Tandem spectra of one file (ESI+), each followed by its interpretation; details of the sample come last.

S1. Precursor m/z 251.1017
57.0342=19 C3H5O+ / 59.0498=19 C3H7O+ / 69.0340=39 C4H5O+ / 70.0293=63 C3H4NO+ / 84.0448=12 C4H6NO+ / 99.0443=35 C5H7O2+ / 117.0545=24 C5H9O3+ / 126.0547=23 C6H8NO2+ / 135.0650=31 C5H11O4+ / 136.0754=52 C8H10NO+ / 138.0546=100 C7H8NO2+ / 144.0649=20 C6H10NO3+ / 146.0599=14 C9H8NO+ / 149.0229=53 C8H5O3+
Ion C12H15N2O4+, likely [M+H]+ of C12H14N2O4; structure open. Elutes at 131 s.

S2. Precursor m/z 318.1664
72.0813=15 C4H10N+ / 86.0967=23 C5H12N+ / 98.9844=100 / 120.0807=56 C8H10N+ / 127.0153=24 C7H4NaO+ / 132.1020=8 C6H14NO2+ / 141.0651=15 / 156.0268=6 C4H7NNaO4+ / 159.0763=13 / 166.0860=27 C9H12NO2+ / 173.0212=7 C8H6NaO3+ / 173.1277=14 / 201.1232=15 / 247.1292=6 C13H20NaO3+
Tentative composition C16H25NNaO4+. Elutes at 132 s.

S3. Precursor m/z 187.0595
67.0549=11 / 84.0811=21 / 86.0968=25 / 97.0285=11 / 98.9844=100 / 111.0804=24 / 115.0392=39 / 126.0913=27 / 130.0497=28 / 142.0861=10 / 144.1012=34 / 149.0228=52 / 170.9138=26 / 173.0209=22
Fragments with one fitting formula: 130.0497 C5H8NO3+, 115.0392 C5H7O3+, 111.0804 C7H11O+, 97.0285 C5H5O2+, 67.0549 C5H7+. Elutes at 135 s.

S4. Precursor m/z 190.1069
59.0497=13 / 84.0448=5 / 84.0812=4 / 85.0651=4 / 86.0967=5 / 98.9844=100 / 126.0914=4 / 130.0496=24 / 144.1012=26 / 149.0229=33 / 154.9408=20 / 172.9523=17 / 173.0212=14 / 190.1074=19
Composition C8H16NO4+; not identified further. Much of the strong signal is not assigned to this ion. Elutes at 137 s.

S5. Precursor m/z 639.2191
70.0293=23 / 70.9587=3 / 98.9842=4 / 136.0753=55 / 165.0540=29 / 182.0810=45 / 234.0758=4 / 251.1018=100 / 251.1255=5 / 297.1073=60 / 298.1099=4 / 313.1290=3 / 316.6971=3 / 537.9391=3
Fragments with one fitting formula: 70.0293 C3H4NO+. Formula candidates: C23H40N2NaO17+ 0.12. Elutes at 138 s.

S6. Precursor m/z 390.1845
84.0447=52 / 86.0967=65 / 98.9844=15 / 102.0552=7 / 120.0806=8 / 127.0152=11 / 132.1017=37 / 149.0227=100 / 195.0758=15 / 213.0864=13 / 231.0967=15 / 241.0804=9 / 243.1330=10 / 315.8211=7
Fragments with one fitting formula: 132.1017 C6H14NO2+, 120.0806 C8H10N+, 102.0552 C4H8NO2+, 86.0967 C5H12N+, 84.0447 C4H6NO+. Often a marker: 86.0967 (leucine or isoleucine immonium), 84.0447 (glutamate or glutamine fragment); isomers are possible. Elutes at 143 s.

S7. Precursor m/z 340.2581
84.0449=3 / 96.0446=2 / 98.9842=14 / 118.0861=100 C5H12NO2+ / 127.0154=11 / 130.0497=4 C5H8NO3+ / 148.0602=12 / 215.0159=8 / 300.8282=2
Tentative composition C18H34N3O3+. Elutes at 147 s.

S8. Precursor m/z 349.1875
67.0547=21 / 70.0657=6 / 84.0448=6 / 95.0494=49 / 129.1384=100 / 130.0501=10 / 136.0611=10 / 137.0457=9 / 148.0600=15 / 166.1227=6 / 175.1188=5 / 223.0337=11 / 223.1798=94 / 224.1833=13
Fragments with one fitting formula: 166.1227 C10H16NO+, 137.0457 C5H5N4O+, 130.0501 C5H8NO3+, 129.1384 C7H17N2+, 95.0494 C6H7O+, 84.0448 C4H6NO+, 70.0657 C4H8N+, 67.0547 C5H7+. Elutes at 153 s.

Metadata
The study covers: Bacteria, Fungi
Instrument: Q Exactive Plus
Preparation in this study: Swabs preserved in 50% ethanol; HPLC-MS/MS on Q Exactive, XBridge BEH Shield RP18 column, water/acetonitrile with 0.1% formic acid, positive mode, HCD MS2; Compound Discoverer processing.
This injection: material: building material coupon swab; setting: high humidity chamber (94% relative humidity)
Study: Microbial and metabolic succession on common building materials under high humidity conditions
